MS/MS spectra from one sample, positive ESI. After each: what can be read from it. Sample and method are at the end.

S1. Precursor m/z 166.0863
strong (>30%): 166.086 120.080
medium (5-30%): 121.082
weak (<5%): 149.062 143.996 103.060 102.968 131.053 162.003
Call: [M+H]+ of C9H11NO2: Phenylalanine, NC(Cc1ccccc1)C(=O)O. Class: Carboxylic acids and derivatives. A better scan would help confirm this. RT 47 s.
Candidates for C9H11NO2 [M+H]+, with the chance of each: Phenylalanine, NC(Cc1ccccc1)C(=O)O 0.91; something else 0.09
Annotated peaks: 166.086: C9H12NO2+ precursor; 120.080: C8H10N+ phenylalanine immonium

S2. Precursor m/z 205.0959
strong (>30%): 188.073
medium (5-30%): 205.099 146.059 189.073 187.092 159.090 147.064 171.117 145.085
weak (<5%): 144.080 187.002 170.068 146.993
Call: Composition C11H13N2O2+; not identified further. A better scan would help confirm this. RT 104 s.

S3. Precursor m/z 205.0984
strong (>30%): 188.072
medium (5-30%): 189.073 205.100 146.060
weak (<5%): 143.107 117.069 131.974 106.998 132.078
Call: Composition C11H13N2O2+; not identified further. A better scan would help confirm this. RT 108 s.

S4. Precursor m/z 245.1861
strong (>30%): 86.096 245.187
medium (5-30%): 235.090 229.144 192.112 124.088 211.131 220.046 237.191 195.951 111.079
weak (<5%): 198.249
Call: Composition C12H25N2O3+; not identified further. A better scan would help confirm this. RT 147 s.

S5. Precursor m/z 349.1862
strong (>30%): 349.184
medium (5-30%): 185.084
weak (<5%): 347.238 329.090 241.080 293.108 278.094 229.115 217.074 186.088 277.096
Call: Ion formula probably C18H23F2N4O+. A better scan would help confirm this. RT 150 s.

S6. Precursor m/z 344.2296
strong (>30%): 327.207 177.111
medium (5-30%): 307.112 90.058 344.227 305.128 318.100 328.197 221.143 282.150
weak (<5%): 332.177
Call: Ion formula probably C14H34NO8+. A better scan would help confirm this. RT 150 s.

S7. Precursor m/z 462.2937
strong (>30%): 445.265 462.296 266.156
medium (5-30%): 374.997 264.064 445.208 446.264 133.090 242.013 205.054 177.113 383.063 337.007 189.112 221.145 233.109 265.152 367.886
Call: Ion formula probably C19H44NO11+. A better scan would help confirm this. RT 159 s.

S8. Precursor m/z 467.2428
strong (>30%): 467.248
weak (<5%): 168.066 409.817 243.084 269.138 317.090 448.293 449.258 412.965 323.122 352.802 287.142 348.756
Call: Ion formula probably C19H40NaO11+. Another ion of the same compound would help confirm this. RT 160 s.

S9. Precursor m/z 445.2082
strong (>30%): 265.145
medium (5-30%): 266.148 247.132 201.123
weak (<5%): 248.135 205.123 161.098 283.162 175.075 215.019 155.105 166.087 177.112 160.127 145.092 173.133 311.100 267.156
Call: Composition C21H33O10+; not identified further. A better scan would help confirm this. RT 162 s.

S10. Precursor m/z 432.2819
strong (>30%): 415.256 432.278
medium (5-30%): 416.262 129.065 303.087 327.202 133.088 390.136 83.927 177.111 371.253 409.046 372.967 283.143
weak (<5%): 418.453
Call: Ion formula probably C18H42NO10+. The call may need more than this one scan. RT 165 s.
Candidates for C18H38O10 [M+NH4]+, with the chance of each: Nonaethylene glycol, OCCOCCOCCOCCOCCOCCOCCOCCOCCO 0.48; something else 0.52
Annotated peaks: 432.278: C18H42NO10+ precursor; 415.256: C18H39O10+; 327.202: C14H31O8+; 177.111: C8H17O4+

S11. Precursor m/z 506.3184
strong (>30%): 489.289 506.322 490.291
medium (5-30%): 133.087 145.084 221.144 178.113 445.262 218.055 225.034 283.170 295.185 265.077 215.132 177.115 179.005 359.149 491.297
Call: C21H48NO12+; most likely C21H44O12 as [M+NH4]+. No structure assigned. A better scan would help confirm this. RT 165 s.
Candidates for C21H44O12 [M+NH4]+, with the chance of each: OCCOCCOCCOCCOCCOCC(O)COCCOCCOCCOCCO (in silico) 0.06; OCCOCCOCCOCCOCCOCCOCC(O)COCCOCCOCCO (in silico) 0.04; something else 0.90
Annotated peaks: 506.322: C21H48NO12+ precursor; 489.289: C21H45O12+; 445.262: C19H41O11+; 133.087: C6H13O3+

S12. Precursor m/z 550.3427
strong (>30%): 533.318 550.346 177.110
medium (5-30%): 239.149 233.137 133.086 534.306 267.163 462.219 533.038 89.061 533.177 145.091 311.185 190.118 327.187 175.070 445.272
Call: C23H52NO13+; most likely C23H48O13 as [M+NH4]+. No structure assigned. Class: Glycerolipids. A better scan would help confirm this. RT 171 s.
Candidates for C23H48O13 [M+NH4]+, with the chance of each: OCCOCCOCCOCCOCCOCC(O)COCCOCCOCCOCCOCCO (in silico) 0.07; OCCOCCOCCOCCOCCOCCOCC(O)COCCOCCOCCOCCO (in silico) 0.04; something else 0.89
Annotated peaks: 550.346: C23H52NO13+ precursor; 533.318: C23H49O13+; 267.163: C18H21NO+•; 239.149: C10H23O6+; 233.137: C11H21O5+; 133.086: C6H13O3+

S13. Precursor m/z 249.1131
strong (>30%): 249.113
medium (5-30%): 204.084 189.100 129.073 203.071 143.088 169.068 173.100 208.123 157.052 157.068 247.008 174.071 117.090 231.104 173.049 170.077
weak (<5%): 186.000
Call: Composition C14H17O4+; not identified further. A better scan would help confirm this. RT 174 s.

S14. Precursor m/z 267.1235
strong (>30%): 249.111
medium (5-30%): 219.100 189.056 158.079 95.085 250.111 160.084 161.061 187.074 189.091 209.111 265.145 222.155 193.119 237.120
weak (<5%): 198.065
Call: Ion formula probably C14H19O5+. RT 174 s.
Annotated peaks: 249.111: C14H17O4+; 219.100: C13H15O3+; 189.091: C12H13O2+; 189.056: C11H9O3+; 187.074: C12H11O2+; 95.085: C7H11+

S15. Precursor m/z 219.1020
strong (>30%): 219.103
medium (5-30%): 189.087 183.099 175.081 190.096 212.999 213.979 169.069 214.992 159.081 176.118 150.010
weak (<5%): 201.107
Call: Composition C13H15O3+; not identified further. A better scan would help confirm this. RT 175 s.

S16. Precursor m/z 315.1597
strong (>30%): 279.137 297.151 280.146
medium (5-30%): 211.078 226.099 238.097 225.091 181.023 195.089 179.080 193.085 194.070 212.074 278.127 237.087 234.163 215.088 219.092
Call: C19H23O4+; most likely C19H22O4 as [M+H]+. No structure assigned. RT 176 s.
Annotated peaks: 297.151: C19H21O3+; 280.146: C19H20O2+•; 279.137: C19H19O2+; 238.097: C16H14O2+•; 226.099: C15H14O2+•; 225.091: C15H13O2+; 193.085: C11H13O3+

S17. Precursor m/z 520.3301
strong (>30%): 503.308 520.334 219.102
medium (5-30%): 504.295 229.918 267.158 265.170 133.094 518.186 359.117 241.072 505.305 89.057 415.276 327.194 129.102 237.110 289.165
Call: Ion formula probably C22H50NO12+. A better scan would help confirm this. RT 177 s.

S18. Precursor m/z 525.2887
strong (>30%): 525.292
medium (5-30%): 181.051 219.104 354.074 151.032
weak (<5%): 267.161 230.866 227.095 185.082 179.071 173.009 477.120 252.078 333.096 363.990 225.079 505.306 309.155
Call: Composition C22H46NaO12+; not identified further. Another ion of the same compound would help confirm this. RT 177 s.

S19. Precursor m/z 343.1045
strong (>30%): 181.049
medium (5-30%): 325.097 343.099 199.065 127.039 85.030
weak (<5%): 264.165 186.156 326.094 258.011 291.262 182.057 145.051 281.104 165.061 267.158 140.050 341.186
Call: Composition C15H19O9+; not identified further. A better scan would help confirm this. RT 183 s.
Candidates for C15H20O10 [M+H-H2O]+, with the chance of each: COc1cc(C(=O)OCC2OC(O)C(O)C(O)C2O)cc(OC)c1O 0.25; Benzoic acid + 1O, 2MeO, O-Hex, COc1cc(C(=O)OC2OC(CO)C(O)C(O)C2O)cc(OC)c1O 0.05; something else 0.70
Annotated peaks: 343.099: C15H19O9+ precursor; 181.049: C9H9O4+; 127.039: C6H7O3+

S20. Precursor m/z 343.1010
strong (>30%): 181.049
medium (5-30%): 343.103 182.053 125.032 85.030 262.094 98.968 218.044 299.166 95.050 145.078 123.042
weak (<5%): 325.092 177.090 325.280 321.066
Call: Composition C15H19O9+; not identified further. A better scan would help confirm this. RT 185 s.
Candidates for C15H20O10 [M+H-H2O]+, with the chance of each: COc1cc(C(=O)OCC2OC(O)C(O)C(O)C2O)cc(OC)c1O 0.27; Benzoic acid + 1O, 2MeO, O-Hex, COc1cc(C(=O)OC2OC(CO)C(O)C(O)C2O)cc(OC)c1O 0.06; something else 0.67
Annotated peaks: 343.103: C15H19O9+ precursor; 325.092: C15H17O8+; 181.049: C9H9O4+; 177.090: C11H13O2+; 95.050: C6H7O+

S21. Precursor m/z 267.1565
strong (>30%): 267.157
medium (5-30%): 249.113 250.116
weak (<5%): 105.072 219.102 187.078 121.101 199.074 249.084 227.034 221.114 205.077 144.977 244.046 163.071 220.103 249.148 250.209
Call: Composition C15H23O4+; not identified further. A better scan would help confirm this. RT 186 s.

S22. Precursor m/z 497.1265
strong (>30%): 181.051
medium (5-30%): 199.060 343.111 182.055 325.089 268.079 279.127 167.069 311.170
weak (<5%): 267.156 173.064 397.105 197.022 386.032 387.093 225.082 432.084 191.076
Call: Ion formula probably C22H25O13+. RT 187 s.
Candidates for C22H24O13 [M+H]+, with the chance of each: COc1cc(C(=O)OCC2OC(OC(=O)c3ccc(O)c(O)c3)C(O)C(O)C2O)cc(OC)c1O (in silico) 0.04; COc1cc(C(=O)OCC2OC(Oc3ccc(O)c(C(=O)O)c3)C(O)C(O)C2O)cc(OC)c1O 0.03; COc1cc(C(=O)OCC2OC(Oc3cc(C(=O)O)ccc3O)C(O)C(O)C2O)cc(OC)c1O 0.03; something else 0.90
Annotated peaks: 387.093: C16H19O11+; 325.089: C15H17O8+; 199.060: C9H11O5+; 181.051: C9H9O4+; 167.069: C9H11O3+

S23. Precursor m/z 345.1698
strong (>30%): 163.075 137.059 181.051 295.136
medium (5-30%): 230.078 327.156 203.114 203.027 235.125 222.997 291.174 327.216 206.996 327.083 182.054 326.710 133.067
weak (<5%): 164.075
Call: C20H25O5+; most likely C20H24O5 as [M+H]+. No structure assigned. RT 189 s.

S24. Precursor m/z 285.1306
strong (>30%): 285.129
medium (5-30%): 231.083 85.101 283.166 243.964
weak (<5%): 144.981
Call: Ion formula probably C12H22NaO6+. RT 190 s.
Annotated peaks: 285.129: C12H22NaO6+ precursor; 231.083: C8H16NaO6+; 85.101: C6H13+

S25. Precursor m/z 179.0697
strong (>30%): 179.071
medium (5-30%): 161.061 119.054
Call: Ion formula probably C10H11O3+. A better scan would help confirm this. RT 191 s.

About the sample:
Source: Homo sapiens
Mass spectrometer: maXis
Preparation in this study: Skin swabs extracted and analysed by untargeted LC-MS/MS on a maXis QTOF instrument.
Material: skin swab
Clinical group: healthy
Data set: Skin psoriasis molecular cartography study - full data - Subject 1-22
Tags: Skin, Psoriasis
MassIVE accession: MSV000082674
